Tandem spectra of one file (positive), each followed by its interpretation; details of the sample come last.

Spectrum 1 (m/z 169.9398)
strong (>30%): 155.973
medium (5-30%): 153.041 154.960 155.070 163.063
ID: Likely inorganic or metal-containing ion. tR 200 s.

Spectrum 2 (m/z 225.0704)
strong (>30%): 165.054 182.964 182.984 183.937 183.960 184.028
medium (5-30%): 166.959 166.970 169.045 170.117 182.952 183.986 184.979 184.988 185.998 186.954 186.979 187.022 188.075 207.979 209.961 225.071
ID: Likely iron adduct ion: FeC9H17N2O+. tR 175 s.

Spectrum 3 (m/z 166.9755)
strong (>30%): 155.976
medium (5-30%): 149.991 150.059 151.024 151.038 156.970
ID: Likely inorganic or metal-containing ion. A better scan would help confirm this. tR 186 s.

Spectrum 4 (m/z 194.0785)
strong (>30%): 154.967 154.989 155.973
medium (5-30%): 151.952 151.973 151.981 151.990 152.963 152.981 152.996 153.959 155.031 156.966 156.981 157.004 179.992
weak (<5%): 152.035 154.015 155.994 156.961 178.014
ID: Likely inorganic or metal-containing ion. A better scan would help confirm this. tR 225 s.

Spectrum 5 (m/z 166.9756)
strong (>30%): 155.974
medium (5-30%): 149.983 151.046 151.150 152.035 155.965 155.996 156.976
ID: Likely inorganic or metal-containing ion. A better scan would help confirm this. tR 250 s.

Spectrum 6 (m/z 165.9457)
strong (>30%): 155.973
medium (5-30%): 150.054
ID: Likely inorganic or metal-containing ion. A better scan would help confirm this. tR 282 s.

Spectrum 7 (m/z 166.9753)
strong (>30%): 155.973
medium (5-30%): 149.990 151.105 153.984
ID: Likely inorganic or metal-containing ion. tR 337 s.

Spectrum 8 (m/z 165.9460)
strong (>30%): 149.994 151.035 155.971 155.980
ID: Likely inorganic or metal-containing ion. tR 336 s.

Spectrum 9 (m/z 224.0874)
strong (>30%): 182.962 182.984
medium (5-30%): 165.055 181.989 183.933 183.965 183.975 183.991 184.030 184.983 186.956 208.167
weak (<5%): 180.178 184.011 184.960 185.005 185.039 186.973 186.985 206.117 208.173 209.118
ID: Likely inorganic or metal-containing ion. tR 334 s.

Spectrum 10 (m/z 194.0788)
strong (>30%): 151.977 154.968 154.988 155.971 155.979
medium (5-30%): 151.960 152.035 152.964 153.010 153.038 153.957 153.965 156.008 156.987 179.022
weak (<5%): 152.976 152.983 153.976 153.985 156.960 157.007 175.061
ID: Likely inorganic or metal-containing ion. tR 334 s.

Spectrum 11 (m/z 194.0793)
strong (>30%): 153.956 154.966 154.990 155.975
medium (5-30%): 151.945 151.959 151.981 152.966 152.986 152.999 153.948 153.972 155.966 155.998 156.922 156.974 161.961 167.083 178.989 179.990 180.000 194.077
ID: Likely inorganic or metal-containing ion. tR 186 s.

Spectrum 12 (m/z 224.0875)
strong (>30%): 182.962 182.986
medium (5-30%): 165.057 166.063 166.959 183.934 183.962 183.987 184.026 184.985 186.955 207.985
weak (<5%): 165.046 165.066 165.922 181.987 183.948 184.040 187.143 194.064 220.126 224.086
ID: Likely inorganic or metal-containing ion. tR 240 s.

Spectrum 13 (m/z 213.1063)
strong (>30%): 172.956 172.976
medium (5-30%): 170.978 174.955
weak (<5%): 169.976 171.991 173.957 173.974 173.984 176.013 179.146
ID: Likely inorganic or metal-containing ion. tR 332 s.

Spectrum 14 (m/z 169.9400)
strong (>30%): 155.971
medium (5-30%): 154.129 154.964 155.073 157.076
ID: Likely inorganic or metal-containing ion. A better scan would help confirm this. tR 335 s.

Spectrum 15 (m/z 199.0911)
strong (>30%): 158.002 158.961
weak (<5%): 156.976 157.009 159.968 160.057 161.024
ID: Likely iron adduct ion: FeC8H19N2+. tR 280 s.

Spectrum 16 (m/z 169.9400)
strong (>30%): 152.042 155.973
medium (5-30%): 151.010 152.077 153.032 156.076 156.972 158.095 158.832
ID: Likely inorganic or metal-containing ion. A better scan would help confirm this. tR 364 s.

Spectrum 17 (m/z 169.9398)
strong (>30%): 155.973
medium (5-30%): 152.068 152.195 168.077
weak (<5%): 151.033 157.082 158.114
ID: Likely inorganic or metal-containing ion. A better scan would help confirm this. tR 277 s.

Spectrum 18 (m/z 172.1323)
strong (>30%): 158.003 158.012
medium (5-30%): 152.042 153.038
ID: Ion formula probably C9H18NO2+. tR 360 s.

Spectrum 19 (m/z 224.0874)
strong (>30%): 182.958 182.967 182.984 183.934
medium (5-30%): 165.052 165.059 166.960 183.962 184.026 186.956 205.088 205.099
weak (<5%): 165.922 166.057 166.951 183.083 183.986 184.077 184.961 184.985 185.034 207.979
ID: Likely inorganic or metal-containing ion. tR 201 s.

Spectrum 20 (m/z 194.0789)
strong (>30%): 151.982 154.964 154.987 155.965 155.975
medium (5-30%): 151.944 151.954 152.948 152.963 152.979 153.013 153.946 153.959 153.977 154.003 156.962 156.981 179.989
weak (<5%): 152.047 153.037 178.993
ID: Likely inorganic or metal-containing ion. A better scan would help confirm this. tR 280 s.

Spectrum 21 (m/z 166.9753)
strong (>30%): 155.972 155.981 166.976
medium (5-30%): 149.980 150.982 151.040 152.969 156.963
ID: Likely inorganic or metal-containing ion. tR 294 s.

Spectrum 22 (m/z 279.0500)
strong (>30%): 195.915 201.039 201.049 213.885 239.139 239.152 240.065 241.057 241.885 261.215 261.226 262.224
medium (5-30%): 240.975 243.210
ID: Likely inorganic or metal-containing ion. A better scan would help confirm this. tR 365 s.

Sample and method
Study design: Eelgrass (Zostera marina) leaf surface and whole tissue metabolites were compared across extraction methods by LC-MS/MS to understand chemical defence against epiphytic yeasts. Surface extracts were obtained by C18 adsorption or isopropanol dipping, and whole leaf extracts by methanol extraction before and after surface removal.
Sample metadata: run type: blank; method: UPLC-QTOF DDA MS/MS, 1 uL injection
Data set: Zostera 171106 CDWpeak 150-1200mz
